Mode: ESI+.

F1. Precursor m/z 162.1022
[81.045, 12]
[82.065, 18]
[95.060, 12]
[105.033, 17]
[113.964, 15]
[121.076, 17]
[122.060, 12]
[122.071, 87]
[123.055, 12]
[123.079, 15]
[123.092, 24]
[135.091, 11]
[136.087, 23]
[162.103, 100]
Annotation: Mass differences fit HCN to 135.091. C9H12N3+; most likely C9H11N3 as [M+H]+. No structure assigned. Observed at 9.3 min.

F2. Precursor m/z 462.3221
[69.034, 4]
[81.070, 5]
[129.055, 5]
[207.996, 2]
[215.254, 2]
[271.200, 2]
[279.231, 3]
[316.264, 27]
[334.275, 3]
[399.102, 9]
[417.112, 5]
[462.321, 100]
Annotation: Mass differences fit C6H10O4 to 316.264. Small ions: 129.055 C6H9O3+, 81.070 C6H9+, 69.034 C4H5O+. Observed at 5.3 min.

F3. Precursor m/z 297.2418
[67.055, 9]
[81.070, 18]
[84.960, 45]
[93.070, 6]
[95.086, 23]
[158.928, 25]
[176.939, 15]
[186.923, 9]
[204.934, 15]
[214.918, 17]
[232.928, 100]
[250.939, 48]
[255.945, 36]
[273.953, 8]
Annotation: Reads as inorganic or metal-containing ion. Observed at 4.4 min.

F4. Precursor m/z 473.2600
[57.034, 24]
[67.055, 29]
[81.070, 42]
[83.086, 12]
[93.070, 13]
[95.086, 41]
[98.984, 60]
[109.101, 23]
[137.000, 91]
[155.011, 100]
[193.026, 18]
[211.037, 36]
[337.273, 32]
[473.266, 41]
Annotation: Small ions: 95.086 C7H11+, 81.070 C6H9+, 67.055 C5H7+. Observed at 6.3 min.

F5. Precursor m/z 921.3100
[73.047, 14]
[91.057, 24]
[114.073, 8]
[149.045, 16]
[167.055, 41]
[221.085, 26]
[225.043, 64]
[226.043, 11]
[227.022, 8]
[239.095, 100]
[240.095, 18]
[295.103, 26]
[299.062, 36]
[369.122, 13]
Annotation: Reads as siloxane background ion. Observed at 9.5 min.

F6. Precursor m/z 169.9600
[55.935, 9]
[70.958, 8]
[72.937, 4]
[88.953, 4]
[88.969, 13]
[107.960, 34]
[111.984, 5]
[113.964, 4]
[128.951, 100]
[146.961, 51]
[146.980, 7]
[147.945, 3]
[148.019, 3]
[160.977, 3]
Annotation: Reads as inorganic or metal-containing ion. Observed at 2.3 min.

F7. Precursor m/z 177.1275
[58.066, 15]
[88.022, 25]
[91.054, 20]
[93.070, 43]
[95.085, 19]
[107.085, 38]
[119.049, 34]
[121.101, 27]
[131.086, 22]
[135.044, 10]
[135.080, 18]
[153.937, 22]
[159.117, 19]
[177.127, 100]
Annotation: Mass differences fit H2O to 159.117, C3H6 to 135.080, C2H6O to 131.086. Small ions: 121.101 C9H13+, 107.085 C8H11+, 93.070 C7H9+. Observed at 4.7 min.

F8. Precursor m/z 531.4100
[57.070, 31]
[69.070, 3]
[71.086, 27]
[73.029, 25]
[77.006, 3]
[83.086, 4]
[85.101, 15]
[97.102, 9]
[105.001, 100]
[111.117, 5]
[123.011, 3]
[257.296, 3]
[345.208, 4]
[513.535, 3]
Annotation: [M+H]+ of C30H58O5S; probably CCCCCCCCCCCCOC(=O)CCSCCC(=O)OCCCCCCC(O)CCCCC or a near isomer. Class: Carboxylic acids and derivatives. Observed at 9.7 min.
Possible structures for C30H58O5S [M+H]+ (probability): Didodecyl 3,3'-sulphinylbispropionate, CCCCCCCCCCCCOC(=O)CC[S+]([O-])CCC(=O)OCCCCCCCCCCCC (30%); CCCCCCCCCCCCOC(=O)CCSCCC(=O)OCCCCCCC(O)CCCCC (5%); CCCCCCCCCCCCOC(=O)CCSCC(O)C(=O)OCCCCCCCCCCCC (4%); CC(C)CCCCCCCCCOC(=O)CC[S+]([O-])CCC(=O)OCCCCCCCCCC(C)C (in silico) (3%); CCCCCCCCCCCCOC(=O)CCSCCC(=O)OCCCCCCCCCCCCO (in silico) (3%); none of these (55%)

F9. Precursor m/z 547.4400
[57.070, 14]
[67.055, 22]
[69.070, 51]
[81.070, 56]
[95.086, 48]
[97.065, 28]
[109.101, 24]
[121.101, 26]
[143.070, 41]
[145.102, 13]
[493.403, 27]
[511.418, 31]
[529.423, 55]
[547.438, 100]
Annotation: Mass differences fit 2 H2O to 511.418. Small ions: 95.086 C7H11+, 81.070 C6H9+, 69.070 C5H9+. Observed at 8.9 min.

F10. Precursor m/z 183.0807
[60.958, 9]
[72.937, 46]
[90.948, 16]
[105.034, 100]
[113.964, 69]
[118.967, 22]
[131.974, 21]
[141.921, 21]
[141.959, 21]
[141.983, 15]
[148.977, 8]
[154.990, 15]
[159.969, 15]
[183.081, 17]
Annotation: Mass differences fit C6H6 to 105.034. Likely Benzophenone, O=C(c1ccccc1)c1ccccc1 (C13H10O, [M+H]+). Some main peaks are unassigned, so the spectrum may be mixed. Observed at 5.4 min.

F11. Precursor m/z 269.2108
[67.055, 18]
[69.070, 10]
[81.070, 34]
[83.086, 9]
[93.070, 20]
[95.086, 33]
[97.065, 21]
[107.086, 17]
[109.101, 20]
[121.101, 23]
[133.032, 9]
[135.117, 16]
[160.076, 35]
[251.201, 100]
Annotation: Mass differences fit H2O to 251.201. C16H29O3+; most likely C16H28O3 as [M+H]+. No structure assigned. Observed at 5.4 min.

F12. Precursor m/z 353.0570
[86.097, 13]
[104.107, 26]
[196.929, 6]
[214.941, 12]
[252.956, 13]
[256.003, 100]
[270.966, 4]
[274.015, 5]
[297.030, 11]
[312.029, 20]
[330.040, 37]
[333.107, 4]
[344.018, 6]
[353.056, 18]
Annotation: Small ions: 104.107 C5H14NO+, 86.097 C5H12N+. Observed at 6.2 min.

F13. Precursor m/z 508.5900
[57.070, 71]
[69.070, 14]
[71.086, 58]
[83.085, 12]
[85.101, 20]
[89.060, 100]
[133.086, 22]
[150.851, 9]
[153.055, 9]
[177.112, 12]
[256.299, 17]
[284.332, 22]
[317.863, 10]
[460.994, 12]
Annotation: Small ions: 89.060 C4H9O2+, 71.086 C5H11+, 57.070 C4H9+. Observed at 9.0 min.

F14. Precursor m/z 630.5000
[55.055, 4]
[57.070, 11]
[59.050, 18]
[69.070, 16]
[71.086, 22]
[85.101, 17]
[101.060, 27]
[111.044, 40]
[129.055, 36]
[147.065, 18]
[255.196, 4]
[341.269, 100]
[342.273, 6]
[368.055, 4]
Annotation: Small ions: 129.055 C6H9O3+, 111.044 C6H7O2+, 101.060 C5H9O2+. Observed at 9.6 min.

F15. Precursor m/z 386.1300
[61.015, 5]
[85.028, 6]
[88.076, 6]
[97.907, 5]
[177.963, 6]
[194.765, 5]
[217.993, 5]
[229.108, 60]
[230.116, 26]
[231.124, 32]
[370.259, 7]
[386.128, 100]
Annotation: C18H20N5O3S+; most likely C18H19N5O3S as [M+H]+. No structure assigned. Observed at 4.5 min.
Possible structures for C18H19N5O3S [M+H]+ (probability): Nc1ccc(S(=O)(=O)Nc2nc3ccccc3nc2N2CCOCC2)cc1 (30%); none of these (70%)

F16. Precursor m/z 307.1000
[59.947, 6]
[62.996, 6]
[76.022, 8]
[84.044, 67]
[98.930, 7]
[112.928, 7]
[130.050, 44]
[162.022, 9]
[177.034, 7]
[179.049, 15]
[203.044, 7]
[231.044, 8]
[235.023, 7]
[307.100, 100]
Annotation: Small ions: 130.050 C5H8NO3+, 84.044 C4H6NO+. Observed at 2.5 min.

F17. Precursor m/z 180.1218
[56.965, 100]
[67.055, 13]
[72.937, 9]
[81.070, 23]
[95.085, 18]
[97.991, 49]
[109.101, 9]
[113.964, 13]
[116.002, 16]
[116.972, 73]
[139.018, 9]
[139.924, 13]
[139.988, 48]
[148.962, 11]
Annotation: No annotation. Observed at 7.3 min.

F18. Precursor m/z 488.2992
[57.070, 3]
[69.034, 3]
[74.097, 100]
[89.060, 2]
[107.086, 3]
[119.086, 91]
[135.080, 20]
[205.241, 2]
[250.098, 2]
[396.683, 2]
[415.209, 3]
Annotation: Small ions: 135.080 C9H11O+, 119.086 C9H11+, 74.097 C4H12N+. Tentative formulas, best first: C21H47NO9P+ (80% of fragment height); C28H42NO6+ (76% of fragment height). Observed at 5.6 min.

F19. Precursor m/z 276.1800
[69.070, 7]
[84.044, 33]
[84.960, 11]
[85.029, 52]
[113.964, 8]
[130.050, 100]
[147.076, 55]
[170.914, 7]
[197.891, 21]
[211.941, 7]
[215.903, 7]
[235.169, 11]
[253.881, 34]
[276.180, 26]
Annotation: A weak lead: CAR 6:0;O, C13H25NO5, [M+H]+. This scan alone may not settle the call. Observed at 0.8 min.

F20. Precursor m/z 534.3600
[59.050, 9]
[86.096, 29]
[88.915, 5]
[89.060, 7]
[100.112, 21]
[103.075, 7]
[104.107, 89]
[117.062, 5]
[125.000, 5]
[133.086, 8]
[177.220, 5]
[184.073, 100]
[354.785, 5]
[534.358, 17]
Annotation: Small ions: 104.107 C5H14NO+, 100.112 C6H14N+, 86.096 C5H12N+. Tentative formulas, best first: C31H52NO4S+ (76% of fragment height); C34H48NO4+ (76% of fragment height). Observed at 6.3 min.

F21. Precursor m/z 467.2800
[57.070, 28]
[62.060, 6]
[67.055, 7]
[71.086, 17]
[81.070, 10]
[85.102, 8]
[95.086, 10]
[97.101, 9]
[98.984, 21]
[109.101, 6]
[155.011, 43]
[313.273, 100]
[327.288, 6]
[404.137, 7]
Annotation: Small ions: 81.070 C6H9+, 71.086 C5H11+, 57.070 C4H9+. Observed at 6.5 min.

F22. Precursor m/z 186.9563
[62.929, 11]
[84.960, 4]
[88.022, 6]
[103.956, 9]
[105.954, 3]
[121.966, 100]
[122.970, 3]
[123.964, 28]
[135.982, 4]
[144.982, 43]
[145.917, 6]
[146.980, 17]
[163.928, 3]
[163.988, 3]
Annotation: Reads as inorganic or metal-containing ion. Observed at 4.8 min.

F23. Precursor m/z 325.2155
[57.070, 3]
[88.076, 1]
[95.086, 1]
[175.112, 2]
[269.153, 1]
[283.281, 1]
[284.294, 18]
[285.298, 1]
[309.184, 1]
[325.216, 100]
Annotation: Small ions: 88.076 C4H10NO+, 57.070 C4H9+. Observed at 8.0 min.

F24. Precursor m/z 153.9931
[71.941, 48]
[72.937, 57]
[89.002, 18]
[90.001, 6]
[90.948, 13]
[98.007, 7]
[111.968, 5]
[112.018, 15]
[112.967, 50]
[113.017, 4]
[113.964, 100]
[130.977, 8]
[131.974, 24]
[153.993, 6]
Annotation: Reads as inorganic or metal-containing ion. Observed at 8.2 min.

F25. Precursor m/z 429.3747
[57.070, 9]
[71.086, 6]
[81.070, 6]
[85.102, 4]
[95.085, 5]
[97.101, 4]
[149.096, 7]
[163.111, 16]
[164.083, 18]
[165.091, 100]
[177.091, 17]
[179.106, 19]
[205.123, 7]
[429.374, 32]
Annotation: Tentative composition C29H49O2+. This scan alone may not settle the call. Observed at 9.7 min.

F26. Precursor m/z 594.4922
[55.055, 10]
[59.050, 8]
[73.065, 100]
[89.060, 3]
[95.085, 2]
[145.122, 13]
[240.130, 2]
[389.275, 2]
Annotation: Tentative composition C32H68NO8+. Observed at 8.1 min.
Possible structures for C32H64O8 [M+NH4]+ (probability): 1,6,11,16,21,26,31,36-octaoxacyclotetracontane, C1CCOCCCCOCCCCOCCCCOCCCCOCCCCOCCCCOCCCCOC1 (32%); none of these (68%)

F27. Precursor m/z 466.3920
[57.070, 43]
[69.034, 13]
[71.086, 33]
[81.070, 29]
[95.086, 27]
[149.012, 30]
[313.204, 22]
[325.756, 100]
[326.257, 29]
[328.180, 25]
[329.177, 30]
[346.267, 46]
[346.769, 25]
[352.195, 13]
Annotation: Small ions: 81.070 C6H9+, 71.086 C5H11+, 57.070 C4H9+. Observed at 7.8 min.

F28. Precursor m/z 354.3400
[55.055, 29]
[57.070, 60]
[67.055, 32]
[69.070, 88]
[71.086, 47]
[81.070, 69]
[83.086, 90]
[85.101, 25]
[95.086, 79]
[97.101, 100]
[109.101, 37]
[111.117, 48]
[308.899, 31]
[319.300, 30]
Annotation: Small ions: 97.101 C7H13+, 83.086 C6H11+, 69.070 C5H9+. Observed at 7.9 min.

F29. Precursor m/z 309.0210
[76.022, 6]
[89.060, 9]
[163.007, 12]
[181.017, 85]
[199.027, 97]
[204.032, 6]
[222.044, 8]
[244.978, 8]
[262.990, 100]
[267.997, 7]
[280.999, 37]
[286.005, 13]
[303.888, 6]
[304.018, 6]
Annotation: Reads as calcium adduct ion (CaC11H13N2O4S+). Observed at 2.2 min.

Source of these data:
Organism or sample type: Mus musculus
MS platform: Q Exactive
Method: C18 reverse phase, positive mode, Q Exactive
Strain: C57BL/6N
Extract: methanol-water (4:1)
Treatment: sleep deprivation
Material: serum
Data set: ONR Primary - plasma
